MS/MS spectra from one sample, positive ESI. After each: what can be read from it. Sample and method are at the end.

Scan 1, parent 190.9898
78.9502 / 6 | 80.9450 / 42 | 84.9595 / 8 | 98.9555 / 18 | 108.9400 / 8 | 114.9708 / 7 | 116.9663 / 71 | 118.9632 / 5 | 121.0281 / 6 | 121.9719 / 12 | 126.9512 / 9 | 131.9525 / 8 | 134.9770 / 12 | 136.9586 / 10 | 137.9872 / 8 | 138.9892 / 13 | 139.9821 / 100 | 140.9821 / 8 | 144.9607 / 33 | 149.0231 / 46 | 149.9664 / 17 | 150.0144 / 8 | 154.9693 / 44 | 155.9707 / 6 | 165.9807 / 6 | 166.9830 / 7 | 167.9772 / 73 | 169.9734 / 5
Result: Reads as calcium adduct ion (CaC4H9NO3S+). Estimated probability 0.61. Eluted at 200 s.

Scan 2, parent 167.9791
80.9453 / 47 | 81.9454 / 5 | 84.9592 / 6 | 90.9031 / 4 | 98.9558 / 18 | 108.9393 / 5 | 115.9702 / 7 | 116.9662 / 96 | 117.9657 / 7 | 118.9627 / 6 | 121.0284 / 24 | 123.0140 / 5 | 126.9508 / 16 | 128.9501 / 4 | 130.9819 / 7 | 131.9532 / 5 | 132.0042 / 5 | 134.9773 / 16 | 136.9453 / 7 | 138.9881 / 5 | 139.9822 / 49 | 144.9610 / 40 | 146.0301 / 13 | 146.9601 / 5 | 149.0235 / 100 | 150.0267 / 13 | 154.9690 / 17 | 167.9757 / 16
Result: Likely inorganic or metal-containing ion. Estimated probability 0.80. Eluted at 208 s.

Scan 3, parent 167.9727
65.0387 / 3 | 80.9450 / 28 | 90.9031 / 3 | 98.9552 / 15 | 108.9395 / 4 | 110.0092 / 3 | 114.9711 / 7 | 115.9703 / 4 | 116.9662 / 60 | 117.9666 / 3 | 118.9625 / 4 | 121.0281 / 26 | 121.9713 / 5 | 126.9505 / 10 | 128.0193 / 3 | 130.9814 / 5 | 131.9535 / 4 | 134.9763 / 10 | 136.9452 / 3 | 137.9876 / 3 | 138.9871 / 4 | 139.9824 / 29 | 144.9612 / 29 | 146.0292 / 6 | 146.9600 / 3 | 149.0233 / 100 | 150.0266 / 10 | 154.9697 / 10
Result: Likely inorganic or metal-containing ion. Estimated probability 0.80. Eluted at 217 s.

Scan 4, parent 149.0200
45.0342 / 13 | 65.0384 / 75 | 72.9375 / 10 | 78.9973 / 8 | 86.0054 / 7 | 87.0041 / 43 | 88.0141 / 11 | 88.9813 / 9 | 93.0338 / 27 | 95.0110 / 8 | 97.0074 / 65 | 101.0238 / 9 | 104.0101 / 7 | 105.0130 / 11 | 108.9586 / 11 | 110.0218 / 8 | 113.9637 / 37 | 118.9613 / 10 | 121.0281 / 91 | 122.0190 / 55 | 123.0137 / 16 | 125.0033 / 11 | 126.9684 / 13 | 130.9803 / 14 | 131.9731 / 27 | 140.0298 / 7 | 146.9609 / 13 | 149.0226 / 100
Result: Small ions: 101.0238 C4H5O3+, 93.0338 C6H5O+, 65.0384 C5H5+, 45.0342 C2H5O+. Eluted at 218 s.

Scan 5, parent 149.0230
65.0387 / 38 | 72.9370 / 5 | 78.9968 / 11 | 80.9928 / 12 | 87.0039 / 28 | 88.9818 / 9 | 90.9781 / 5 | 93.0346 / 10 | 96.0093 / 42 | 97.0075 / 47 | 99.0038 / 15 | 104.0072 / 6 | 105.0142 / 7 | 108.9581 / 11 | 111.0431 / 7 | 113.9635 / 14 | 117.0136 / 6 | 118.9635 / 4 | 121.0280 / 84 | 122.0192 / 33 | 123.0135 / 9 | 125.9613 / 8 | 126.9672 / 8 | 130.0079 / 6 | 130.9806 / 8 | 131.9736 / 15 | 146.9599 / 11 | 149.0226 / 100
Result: Ion formula C8H5O3+; adduct and structure open. Eluted at 226 s.

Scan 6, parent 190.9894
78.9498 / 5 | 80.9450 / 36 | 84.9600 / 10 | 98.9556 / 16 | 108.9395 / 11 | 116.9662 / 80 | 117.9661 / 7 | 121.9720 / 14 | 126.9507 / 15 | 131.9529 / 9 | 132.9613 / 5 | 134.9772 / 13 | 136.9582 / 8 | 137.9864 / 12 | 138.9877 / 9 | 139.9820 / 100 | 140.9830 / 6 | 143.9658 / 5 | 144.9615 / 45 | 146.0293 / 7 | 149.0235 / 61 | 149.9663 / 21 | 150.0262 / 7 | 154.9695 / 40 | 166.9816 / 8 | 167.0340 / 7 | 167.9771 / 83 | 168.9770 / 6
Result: Likely inorganic or metal-containing ion. Estimated probability 0.80. Eluted at 230 s.

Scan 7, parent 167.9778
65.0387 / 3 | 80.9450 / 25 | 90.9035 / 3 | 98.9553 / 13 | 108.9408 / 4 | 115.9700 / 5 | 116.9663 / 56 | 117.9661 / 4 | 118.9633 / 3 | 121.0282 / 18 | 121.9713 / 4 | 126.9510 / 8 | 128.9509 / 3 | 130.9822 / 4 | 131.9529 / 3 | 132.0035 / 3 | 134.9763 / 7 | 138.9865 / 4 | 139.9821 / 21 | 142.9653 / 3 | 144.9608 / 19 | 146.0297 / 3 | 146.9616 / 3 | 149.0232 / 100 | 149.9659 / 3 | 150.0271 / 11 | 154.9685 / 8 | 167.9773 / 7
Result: Likely inorganic or metal-containing ion. Estimated probability 0.80. Eluted at 234 s.

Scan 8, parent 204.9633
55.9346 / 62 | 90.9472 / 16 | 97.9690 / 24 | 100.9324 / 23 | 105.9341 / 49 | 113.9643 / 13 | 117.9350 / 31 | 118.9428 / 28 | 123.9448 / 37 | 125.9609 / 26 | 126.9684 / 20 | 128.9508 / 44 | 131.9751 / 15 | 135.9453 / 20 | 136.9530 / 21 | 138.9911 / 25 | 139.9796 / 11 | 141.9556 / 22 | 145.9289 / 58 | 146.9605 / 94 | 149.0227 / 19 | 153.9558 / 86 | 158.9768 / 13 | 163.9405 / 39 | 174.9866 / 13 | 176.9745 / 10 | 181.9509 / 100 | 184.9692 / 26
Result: Likely inorganic or metal-containing ion. Estimated probability 0.80. Eluted at 237 s.

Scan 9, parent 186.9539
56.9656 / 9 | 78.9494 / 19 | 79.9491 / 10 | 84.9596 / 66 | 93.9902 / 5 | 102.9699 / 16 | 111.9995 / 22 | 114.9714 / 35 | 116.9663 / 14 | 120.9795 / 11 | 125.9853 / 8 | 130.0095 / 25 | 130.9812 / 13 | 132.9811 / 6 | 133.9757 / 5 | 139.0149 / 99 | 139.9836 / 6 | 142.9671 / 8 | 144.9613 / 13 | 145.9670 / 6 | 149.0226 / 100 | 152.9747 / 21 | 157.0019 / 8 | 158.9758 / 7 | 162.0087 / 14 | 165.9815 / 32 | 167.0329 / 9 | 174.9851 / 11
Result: Likely inorganic or metal-containing ion. A better scan would help confirm this. Estimated probability 0.72. Eluted at 246 s.

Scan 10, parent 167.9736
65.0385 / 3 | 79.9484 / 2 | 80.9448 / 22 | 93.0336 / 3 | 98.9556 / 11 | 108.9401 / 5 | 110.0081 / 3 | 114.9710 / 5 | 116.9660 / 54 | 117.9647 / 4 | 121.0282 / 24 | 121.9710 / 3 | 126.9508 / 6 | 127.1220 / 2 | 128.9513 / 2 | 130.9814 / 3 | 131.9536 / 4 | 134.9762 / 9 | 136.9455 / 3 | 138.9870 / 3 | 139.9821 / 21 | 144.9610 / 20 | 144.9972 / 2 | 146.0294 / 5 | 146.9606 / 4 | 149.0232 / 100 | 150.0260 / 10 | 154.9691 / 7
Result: Likely inorganic or metal-containing ion. A better scan would help confirm this. Estimated probability 0.55. Eluted at 247 s.

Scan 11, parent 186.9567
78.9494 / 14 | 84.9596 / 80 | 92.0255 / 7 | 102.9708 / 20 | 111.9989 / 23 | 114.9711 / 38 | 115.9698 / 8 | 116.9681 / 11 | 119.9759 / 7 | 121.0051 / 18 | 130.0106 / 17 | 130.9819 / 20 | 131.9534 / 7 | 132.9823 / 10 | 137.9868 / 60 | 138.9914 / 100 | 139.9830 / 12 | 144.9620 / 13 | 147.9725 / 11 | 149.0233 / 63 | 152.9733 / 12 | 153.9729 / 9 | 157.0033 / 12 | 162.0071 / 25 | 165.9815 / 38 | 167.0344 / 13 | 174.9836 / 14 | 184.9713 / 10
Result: Likely inorganic or metal-containing ion. Estimated probability 0.80. Eluted at 250 s.

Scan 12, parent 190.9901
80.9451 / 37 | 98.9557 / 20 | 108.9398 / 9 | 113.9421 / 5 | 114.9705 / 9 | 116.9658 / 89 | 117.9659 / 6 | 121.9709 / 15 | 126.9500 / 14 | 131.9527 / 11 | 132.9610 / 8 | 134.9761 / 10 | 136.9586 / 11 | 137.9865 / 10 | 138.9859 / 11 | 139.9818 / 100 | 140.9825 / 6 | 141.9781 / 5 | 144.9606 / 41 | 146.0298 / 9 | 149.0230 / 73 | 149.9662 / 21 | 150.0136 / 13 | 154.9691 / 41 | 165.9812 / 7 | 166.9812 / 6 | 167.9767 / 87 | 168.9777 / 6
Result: Reads as calcium adduct ion (CaC4H9NO3S+). Estimated probability 0.61. Eluted at 257 s.

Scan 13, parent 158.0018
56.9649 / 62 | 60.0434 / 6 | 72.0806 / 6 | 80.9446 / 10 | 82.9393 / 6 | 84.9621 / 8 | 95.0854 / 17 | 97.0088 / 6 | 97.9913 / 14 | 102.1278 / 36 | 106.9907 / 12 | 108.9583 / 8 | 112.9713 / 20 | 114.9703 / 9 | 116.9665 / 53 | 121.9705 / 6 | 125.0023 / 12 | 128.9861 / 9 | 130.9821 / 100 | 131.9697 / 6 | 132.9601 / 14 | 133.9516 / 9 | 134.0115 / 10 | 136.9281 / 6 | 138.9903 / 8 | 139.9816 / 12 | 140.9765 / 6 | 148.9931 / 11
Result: Likely inorganic or metal-containing ion. Estimated probability 0.80. Eluted at 279 s.

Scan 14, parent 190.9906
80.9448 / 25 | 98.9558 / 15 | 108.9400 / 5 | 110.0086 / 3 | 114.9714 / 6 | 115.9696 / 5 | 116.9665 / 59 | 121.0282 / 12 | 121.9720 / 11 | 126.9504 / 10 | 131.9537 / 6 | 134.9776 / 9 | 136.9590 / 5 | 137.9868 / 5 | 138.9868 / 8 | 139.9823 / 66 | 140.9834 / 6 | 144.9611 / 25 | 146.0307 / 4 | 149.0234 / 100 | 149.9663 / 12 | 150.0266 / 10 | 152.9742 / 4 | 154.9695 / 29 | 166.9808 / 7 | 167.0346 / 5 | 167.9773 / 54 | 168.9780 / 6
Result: Reads as calcium adduct ion (CaC4H9NO3S+). Estimated probability 0.61. Eluted at 283 s.

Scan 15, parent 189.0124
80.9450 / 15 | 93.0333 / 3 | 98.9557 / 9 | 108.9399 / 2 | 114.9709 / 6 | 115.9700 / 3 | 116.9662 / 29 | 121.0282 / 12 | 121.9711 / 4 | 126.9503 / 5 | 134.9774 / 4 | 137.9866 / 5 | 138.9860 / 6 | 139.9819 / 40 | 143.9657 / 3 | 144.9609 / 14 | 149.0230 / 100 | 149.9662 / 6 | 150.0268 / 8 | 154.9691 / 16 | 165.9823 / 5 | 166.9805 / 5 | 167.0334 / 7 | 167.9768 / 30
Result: Likely inorganic or metal-containing ion. Estimated probability 0.80. Eluted at 299 s.

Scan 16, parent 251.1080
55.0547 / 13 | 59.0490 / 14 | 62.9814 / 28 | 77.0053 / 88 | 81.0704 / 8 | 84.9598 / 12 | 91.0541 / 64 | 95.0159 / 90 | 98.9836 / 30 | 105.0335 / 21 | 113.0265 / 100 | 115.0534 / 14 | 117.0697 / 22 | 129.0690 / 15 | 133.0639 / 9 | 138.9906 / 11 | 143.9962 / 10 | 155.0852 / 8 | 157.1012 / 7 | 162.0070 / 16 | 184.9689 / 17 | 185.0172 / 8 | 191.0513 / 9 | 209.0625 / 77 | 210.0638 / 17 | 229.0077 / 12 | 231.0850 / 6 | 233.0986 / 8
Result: Neutral losses: C3H6 to 209.0625. Small ions: 157.1012 C12H13+, 155.0852 C12H11+, 129.0690 C10H9+, 117.0697 C9H9+, 115.0534 C9H7+, 91.0541 C7H7+, 81.0704 C6H9+, 59.0490 C3H7O+, 55.0547 C4H7+. Often a marker: 91.0541 (benzyl or tropylium); isomers are possible. Eluted at 353 s.

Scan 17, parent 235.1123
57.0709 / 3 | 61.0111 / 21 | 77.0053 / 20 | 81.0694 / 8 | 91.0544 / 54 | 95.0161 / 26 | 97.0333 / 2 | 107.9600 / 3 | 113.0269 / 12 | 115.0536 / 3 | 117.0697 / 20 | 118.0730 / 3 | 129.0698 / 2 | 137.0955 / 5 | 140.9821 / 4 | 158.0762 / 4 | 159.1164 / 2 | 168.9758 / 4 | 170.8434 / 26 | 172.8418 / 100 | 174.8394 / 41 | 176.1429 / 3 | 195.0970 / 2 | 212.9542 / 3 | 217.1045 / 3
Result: Small ions: 117.0697 C9H9+, 91.0544 C7H7+, 81.0694 C6H9+. Often a marker: 91.0544 (benzyl or tropylium); isomers are possible. Eluted at 394 s.

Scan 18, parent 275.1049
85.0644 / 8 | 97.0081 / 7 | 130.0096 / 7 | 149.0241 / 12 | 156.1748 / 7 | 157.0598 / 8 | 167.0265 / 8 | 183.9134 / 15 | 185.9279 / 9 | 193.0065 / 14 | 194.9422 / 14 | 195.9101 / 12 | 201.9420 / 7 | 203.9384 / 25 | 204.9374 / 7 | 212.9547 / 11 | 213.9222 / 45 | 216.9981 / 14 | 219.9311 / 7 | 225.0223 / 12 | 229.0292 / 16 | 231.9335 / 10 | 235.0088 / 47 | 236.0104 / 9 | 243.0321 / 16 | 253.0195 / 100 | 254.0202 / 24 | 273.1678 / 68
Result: Unassigned. Eluted at 395 s.

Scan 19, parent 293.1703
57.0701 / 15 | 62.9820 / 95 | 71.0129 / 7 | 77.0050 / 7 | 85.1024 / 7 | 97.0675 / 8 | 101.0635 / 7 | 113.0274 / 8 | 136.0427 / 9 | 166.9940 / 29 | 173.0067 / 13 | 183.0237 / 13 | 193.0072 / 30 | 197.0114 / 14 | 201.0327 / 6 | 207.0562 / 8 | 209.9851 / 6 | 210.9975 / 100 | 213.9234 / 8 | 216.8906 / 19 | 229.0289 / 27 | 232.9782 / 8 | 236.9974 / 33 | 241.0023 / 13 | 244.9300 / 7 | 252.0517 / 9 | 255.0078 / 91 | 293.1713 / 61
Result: Small ions: 71.0129 C3H3O2+, 57.0701 C4H9+. Eluted at 402 s.

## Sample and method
Sample origin: Taonia atomaria
Instrument: LCMS-qTOF
Preparation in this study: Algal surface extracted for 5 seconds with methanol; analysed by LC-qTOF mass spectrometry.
Extract: methanol, 5 s surface rinse
Material: algal surface extract
Project: Taonia atomaria COHESION project surface extract
MassIVE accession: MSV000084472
